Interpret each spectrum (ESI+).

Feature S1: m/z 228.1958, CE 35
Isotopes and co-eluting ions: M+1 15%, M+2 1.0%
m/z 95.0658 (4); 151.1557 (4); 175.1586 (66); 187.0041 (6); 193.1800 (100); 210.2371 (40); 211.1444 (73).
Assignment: Best ion formula, uncertain: C13H26NO2+. This scan alone may not settle the call. Some main peaks are unassigned, so the spectrum may be mixed. RT = 35.5 min

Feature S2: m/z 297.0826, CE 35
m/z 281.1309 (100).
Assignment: Likely siloxane background ion. This scan alone may not settle the call. Estimated probability 0.93. RT = 35.3 min

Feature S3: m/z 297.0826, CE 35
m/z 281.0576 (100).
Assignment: Likely siloxane background ion. This scan alone may not settle the call. Estimated probability 0.93. RT = 35.5 min

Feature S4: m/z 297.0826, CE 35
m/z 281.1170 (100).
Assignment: Likely siloxane background ion. This scan alone may not settle the call. Estimated probability 0.93. RT = 35.1 min

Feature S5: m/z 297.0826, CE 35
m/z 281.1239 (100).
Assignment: Likely siloxane background ion. This scan alone may not settle the call. Estimated probability 0.93. RT = 35.2 min

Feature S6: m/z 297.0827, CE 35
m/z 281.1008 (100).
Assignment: Likely siloxane background ion. This scan alone may not settle the call. Estimated probability 0.93. RT = 35.0 min

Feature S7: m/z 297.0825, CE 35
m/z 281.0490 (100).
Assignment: Likely siloxane background ion. Estimated probability 0.95. RT = 35.1 min

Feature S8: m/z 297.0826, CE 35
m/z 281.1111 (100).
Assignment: Likely siloxane background ion. This scan alone may not settle the call. Estimated probability 0.93. RT = 35.2 min

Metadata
Listed for the study as a whole: Physcomitrium patens, blank sample
Acquired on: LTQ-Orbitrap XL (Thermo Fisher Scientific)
This injection: strain: Gransden; organism: Physcomitrium patens; tissue: gametophore; treatment: 34S treatment
Title: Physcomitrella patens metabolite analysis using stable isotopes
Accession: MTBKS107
